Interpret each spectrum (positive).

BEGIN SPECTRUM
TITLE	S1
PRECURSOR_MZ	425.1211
395.073, 41 "C19H16NaO8+ (loss of C2H6)" | 396.076, 8
397.079, 2 | 410.098, 7
411.098, 2 | 425.121, 100 "precursor"
END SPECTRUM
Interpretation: C21H22NaO8+; most likely C21H22O8 as [M+Na]+. No structure assigned. This scan alone may not settle the call. (p = 0.78). Observed at 5.2 min.

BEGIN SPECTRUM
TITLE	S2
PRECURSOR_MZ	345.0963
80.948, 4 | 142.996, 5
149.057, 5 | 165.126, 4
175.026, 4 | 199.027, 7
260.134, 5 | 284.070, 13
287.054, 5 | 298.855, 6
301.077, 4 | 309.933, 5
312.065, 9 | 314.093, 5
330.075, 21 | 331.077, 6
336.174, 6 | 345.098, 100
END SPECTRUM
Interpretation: Best ion formula, uncertain: C18H17O7+. Observed at 5.0 min.

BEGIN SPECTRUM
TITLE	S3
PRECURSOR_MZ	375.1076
111.042, 2 | 149.059, 2 "C9H9O2+"
169.012, 3 "C7H5O5+" | 187.096, 5
197.009, 5 "C8H5O6+ (loss of C11H14O2)" | 245.141, 1
302.042, 3 | 317.063, 2 "C16H13O7+ (loss of C3H6O)"
327.049, 15 "C17H11O7+ (loss of C2H8O)" | 328.054, 3
330.034, 5 | 342.071, 3
345.061, 37 "C17H13O8+ (loss of C2H6)" | 346.065, 5
360.082, 11 | 361.093, 2 "C18H17O8+ (loss of CH2)"
373.185, 12 | 375.107, 100 "precursor"
END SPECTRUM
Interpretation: [M+H]+ of C19H18O8; a weak lead is Gardenin D, COc1ccc(-c2cc(=O)c3c(O)c(OC)c(OC)c(OC)c3o2)cc1O or something close to it. Class: Flavonoids. (p = 0.51). Observed at 5.3 min.

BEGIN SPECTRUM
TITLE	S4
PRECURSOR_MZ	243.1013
90.887, 13 | 101.058, 9
142.064, 10 | 147.043, 9 "C9H7O2+ (loss of C6H8O)"
155.061, 9 | 177.054, 9 "C10H9O3+ (loss of C5H6)"
182.073, 9 | 183.099, 9
185.059, 12 "C12H9O2+ (loss of C3H6O)" | 187.042, 27
189.054, 72 "C11H9O3+ (loss of C4H6)" | 201.053, 24 "C12H9O3+ (loss of C3H6)"
203.048, 8 | 219.076, 8
220.035, 8 | 227.066, 7
239.930, 11 | 243.101, 100 "precursor"
END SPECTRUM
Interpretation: C15H15O3+; most likely C15H14O3 as [M+H]+. No structure assigned. (p = 0.72). Observed at 5.0 min.
Ranked candidates: 9% Auraptenol, C=C(C)C(O)Cc1c(OC)ccc2ccc(=O)oc12 as [M+H-H2O]+; 8% C=C(C)C1Cc2c(ccc3oc(C)cc(=O)c23)O1 as [M+H]+; 3% CC1=CCc2cc3c(=O)cc(C)oc3cc2OC1 as [M+H]+ (in silico); 80% none of these

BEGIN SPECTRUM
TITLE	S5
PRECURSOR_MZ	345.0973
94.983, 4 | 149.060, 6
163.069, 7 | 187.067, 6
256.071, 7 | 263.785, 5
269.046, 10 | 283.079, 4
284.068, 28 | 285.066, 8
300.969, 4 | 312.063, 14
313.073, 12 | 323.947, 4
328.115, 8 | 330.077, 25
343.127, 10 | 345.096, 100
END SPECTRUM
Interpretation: C18H17O7+; most likely C18H16O7 as [M+H]+. No structure assigned. Observed at 5.0 min.

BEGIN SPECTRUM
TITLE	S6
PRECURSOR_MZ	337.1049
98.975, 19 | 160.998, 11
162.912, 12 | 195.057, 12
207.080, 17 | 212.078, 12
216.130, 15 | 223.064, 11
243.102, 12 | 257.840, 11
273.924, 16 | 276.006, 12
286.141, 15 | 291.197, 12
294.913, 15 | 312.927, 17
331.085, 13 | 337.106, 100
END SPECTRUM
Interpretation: Composition C18H18NaO5+; not identified further. This ion alone may not settle the call. Some main peaks are unassigned, so the spectrum may be mixed. Observed at 5.3 min.

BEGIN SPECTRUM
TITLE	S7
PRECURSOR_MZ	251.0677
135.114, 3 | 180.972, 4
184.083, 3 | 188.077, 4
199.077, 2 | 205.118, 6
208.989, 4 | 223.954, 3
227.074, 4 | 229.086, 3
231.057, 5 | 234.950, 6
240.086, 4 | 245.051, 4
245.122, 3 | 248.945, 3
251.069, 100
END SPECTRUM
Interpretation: Composition C14H12NaO3+; not identified further. This ion alone may not settle the call. Observed at 5.3 min.

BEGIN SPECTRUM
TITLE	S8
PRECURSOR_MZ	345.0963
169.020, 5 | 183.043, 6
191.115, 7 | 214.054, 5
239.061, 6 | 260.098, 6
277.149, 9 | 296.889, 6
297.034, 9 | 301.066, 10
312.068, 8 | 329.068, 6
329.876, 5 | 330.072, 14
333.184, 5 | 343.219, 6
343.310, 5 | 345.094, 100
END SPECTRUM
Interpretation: Best ion formula, uncertain: C18H17O7+. Observed at 5.1 min.

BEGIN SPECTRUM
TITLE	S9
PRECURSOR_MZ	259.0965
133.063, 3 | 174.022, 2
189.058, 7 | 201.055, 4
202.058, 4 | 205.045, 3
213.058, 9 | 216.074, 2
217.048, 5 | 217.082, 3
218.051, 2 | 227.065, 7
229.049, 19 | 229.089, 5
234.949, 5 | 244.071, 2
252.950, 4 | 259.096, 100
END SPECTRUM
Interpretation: [M+H]+ of C15H14O4; a weak lead is Xanthoxyletin, COc1c2c(cc3oc(=O)ccc13)OC(C)(C)C=C2 or something close to it. Observed at 5.5 min.

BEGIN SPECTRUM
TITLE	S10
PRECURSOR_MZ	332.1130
216.103, 3 "C13H14NO2+ (loss of C4H4O4)" | 227.192, 3
229.085, 4 "C14H13O3+ (loss of C3H5NO3)" | 248.043, 3
248.947, 6 | 257.059, 5
271.084, 9 | 274.074, 5
284.056, 13 "C15H10NO5+ (loss of C2H8O)" | 288.084, 17 "C15H14NO5+ (loss of C2H4O)"
298.059, 3 | 299.083, 8
300.059, 5 | 302.063, 12 "C15H12NO6+ (loss of C2H6)"
309.068, 5 | 316.086, 6
317.088, 12 | 332.113, 100 "precursor"
END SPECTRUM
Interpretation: C17H18NO6+; most likely C17H17NO6 as [M+H]+. No structure assigned. (p = 0.73). Observed at 5.4 min.
Ranked candidates for C17H17NO6 [M+H]+: 11% Citibrasine, COc1c(OC)c(OC)c2c(c1O)c(=O)c1cccc(O)c1n2C; 9% Atalafoline, COc1ccc2c(=O)c3c(O)c(OC)c(O)cc3n(C)c2c1OC; 5% Cuspanine, COc1cc2[nH]c3c(OC)c(OC)ccc3c(=O)c2c(O)c1OC; 4% 1,7-dihydroxy-2,3,4-trimethoxy-10-methylacridin-9-one, COc1c(OC)c(OC)c2c(c1O)c(=O)c1cc(O)ccc1n2C; 71% none of these

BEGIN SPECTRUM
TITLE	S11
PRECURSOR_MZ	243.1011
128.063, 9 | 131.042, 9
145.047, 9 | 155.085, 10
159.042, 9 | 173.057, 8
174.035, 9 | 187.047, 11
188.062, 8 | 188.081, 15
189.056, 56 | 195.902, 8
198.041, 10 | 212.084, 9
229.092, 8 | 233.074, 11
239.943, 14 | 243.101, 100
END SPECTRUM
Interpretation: Best ion formula, uncertain: C15H15O3+. Observed at 5.1 min.

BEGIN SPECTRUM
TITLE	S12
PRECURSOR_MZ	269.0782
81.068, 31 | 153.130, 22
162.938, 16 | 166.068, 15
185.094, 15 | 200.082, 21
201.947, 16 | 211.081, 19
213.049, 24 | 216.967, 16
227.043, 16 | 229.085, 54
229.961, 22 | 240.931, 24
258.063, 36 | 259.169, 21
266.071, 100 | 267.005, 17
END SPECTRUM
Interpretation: Best ion formula, uncertain: C14H14NaO4+. This scan alone may not settle the call. Some main peaks are unassigned, so the spectrum may be mixed. Observed at 5.4 min.

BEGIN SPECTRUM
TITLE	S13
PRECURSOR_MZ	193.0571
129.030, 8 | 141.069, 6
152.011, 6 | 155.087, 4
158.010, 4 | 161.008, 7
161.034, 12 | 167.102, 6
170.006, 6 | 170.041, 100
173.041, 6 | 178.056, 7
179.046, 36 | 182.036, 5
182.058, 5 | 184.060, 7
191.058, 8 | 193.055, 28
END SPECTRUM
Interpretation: Reads as calcium adduct ion (CaC6H17O2S+). (p = 0.65). Observed at 5.4 min.

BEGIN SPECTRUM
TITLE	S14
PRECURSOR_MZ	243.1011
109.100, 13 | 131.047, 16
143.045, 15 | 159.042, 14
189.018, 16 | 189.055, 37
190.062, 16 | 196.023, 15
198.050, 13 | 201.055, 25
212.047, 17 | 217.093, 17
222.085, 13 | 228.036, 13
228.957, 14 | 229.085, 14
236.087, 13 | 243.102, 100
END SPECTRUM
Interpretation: Best ion formula, uncertain: C15H15O3+. Observed at 5.0 min.

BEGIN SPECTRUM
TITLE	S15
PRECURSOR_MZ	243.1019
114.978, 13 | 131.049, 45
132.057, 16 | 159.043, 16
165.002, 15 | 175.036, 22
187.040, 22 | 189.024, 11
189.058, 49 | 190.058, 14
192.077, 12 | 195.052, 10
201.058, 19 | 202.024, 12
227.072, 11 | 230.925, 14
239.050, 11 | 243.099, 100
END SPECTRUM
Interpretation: Composition C15H15O3+; not identified further. Observed at 5.0 min.

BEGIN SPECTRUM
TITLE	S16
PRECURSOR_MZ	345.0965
148.055, 2 | 245.032, 3
258.076, 3 | 269.049, 3
280.915, 3 | 284.079, 3
286.041, 4 | 287.050, 7
297.039, 9 "C16H9O6+ (loss of C2H8O)" | 298.051, 4
301.067, 5 "C16H13O6+ (loss of C2H4O)" | 302.070, 3
313.062, 4 | 315.052, 12 "C16H11O7+ (loss of C2H6)"
329.067, 11 "C17H13O7+ (loss of CH4)" | 330.074, 20
331.078, 5 | 345.097, 100 "precursor"
END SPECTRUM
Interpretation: C18H17O7+; most likely C18H16O7 as [M+H]+. No structure assigned. Class: Flavonoids. (p = 0.85). Observed at 5.1 min.
Ranked candidates for C18H16O7 [M+H]+: 10% Cirsilineol, COc1cc(-c2cc(=O)c3c(O)c(OC)c(OC)cc3o2)ccc1O; 5% Eupatorin, COc1ccc(-c2cc(=O)c3c(O)c(OC)c(OC)cc3o2)cc1O; 85% none of these

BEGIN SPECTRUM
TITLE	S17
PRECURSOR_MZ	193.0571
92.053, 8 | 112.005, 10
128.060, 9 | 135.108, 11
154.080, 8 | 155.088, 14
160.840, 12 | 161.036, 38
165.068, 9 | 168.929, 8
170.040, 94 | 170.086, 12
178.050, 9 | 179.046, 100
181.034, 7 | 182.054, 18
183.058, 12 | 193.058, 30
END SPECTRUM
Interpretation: Reads as calcium adduct ion (CaC6H17O2S+). (p = 0.65). Observed at 5.4 min.

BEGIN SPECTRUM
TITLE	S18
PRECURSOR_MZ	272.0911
99.048, 1 | 122.850, 1
136.081, 1 | 173.070, 1
184.074, 1 "C12H10NO+ (loss of C3H4O3)" | 186.053, 2 "C11H8NO2+ (loss of C4H6O2)"
201.075, 1 | 211.162, 1
214.043, 2 | 227.046, 1
229.074, 4 | 239.058, 1
241.080, 1 | 244.060, 1 "C13H10NO4+ (loss of C2H4)"
244.105, 1 | 257.067, 15
258.070, 4 | 272.091, 100 "precursor"
END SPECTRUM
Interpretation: Best ion formula, uncertain: C15H14NO4+. (p = 0.58). Observed at 5.0 min.

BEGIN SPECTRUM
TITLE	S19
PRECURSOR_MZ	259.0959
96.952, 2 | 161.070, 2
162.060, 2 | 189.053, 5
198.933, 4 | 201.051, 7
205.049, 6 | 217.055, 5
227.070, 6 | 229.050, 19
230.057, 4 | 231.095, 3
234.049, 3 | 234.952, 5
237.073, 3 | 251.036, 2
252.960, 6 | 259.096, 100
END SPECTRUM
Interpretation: Composition C15H15O4+; not identified further. Observed at 5.3 min.

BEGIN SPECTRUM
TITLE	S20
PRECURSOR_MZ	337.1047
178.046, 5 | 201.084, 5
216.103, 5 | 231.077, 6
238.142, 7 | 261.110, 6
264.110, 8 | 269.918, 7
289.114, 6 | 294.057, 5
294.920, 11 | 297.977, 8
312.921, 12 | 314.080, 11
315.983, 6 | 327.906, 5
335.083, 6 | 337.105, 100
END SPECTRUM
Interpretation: Best ion formula, uncertain: C18H18NaO5+. This ion alone may not settle the call. Observed at 5.0 min.

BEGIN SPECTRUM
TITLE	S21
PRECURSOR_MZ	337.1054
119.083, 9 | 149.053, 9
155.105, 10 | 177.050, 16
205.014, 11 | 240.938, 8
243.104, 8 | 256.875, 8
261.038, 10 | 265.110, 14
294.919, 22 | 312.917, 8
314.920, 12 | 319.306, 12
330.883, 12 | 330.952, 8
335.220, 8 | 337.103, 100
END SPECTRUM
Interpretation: Composition C18H18NaO5+; not identified further. This ion alone may not settle the call. Observed at 5.0 min.

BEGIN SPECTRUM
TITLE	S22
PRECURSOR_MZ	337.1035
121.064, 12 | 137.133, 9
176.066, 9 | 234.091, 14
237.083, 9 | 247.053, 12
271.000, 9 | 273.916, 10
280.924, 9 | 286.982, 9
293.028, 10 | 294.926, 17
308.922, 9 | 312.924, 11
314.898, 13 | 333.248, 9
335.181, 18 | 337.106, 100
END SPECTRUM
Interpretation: Best ion formula, uncertain: C18H18NaO5+. This ion alone may not settle the call. Observed at 5.0 min.

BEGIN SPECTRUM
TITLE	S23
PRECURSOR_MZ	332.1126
121.104, 7 | 149.068, 7
150.063, 7 | 168.078, 4
170.053, 5 | 183.018, 4
234.078, 5 | 241.039, 8
242.051, 7 | 259.044, 4
274.078, 7 | 284.051, 7
299.923, 5 | 300.898, 4
302.067, 76 "C15H12NO6+ (loss of C2H6)" | 303.067, 14
317.088, 31 | 332.112, 100 "precursor"
END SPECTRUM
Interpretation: Best ion formula, uncertain: C17H18NO6+. Class: Quinolines and derivatives. (p = 0.60). Observed at 5.1 min.
Ranked candidates for C17H17NO6 [M+H]+: 20% Citibrasine, COc1c(OC)c(OC)c2c(c1O)c(=O)c1cccc(O)c1n2C; 4% Atalafoline, COc1ccc2c(=O)c3c(O)c(OC)c(O)cc3n(C)c2c1OC; 76% none of these

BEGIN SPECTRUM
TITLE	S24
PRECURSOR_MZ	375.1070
111.043, 2 "C6H7O2+" | 149.061, 2
187.095, 6 | 197.008, 6 "C8H5O6+ (loss of C11H14O2)"
299.053, 2 "C16H11O6+ (loss of C3H8O2)" | 302.039, 3
314.077, 2 | 317.063, 2 "C16H13O7+ (loss of C3H6O)"
327.049, 13 "C17H11O7+ (loss of C2H8O)" | 328.051, 2
330.036, 6 | 342.071, 4
345.059, 34 "C17H13O8+ (loss of C2H6)" | 346.062, 6
360.084, 9 | 361.088, 2
373.185, 14 | 375.107, 100 "precursor"
END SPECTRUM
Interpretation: [M+H]+ of C19H18O8; a weak lead is Gardenin D, COc1ccc(-c2cc(=O)c3c(O)c(OC)c(OC)c(OC)c3o2)cc1O or something close to it. Class: Flavonoids. (p = 0.51). Observed at 5.3 min.

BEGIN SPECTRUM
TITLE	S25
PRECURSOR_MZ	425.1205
299.100, 1 | 387.062, 2
395.019, 2 | 395.073, 34 "C19H16NaO8+ (loss of C2H6)"
396.074, 7 | 403.099, 1
410.098, 11 | 411.100, 2
425.120, 100 "precursor"
END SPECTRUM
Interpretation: C21H22NaO8+; most likely C21H22O8 as [M+Na]+. No structure assigned. This scan alone may not settle the call. (p = 0.83). Observed at 5.2 min.

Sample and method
Source: Citrus sinensis
MS platform: maXis 4G
Preparation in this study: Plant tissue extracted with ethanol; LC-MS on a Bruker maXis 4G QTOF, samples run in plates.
Material: Budwood
Strain: Temple
Genotype: rootstock: Cleopatra Mandarin
Hlb disease rating: 3
Dataset: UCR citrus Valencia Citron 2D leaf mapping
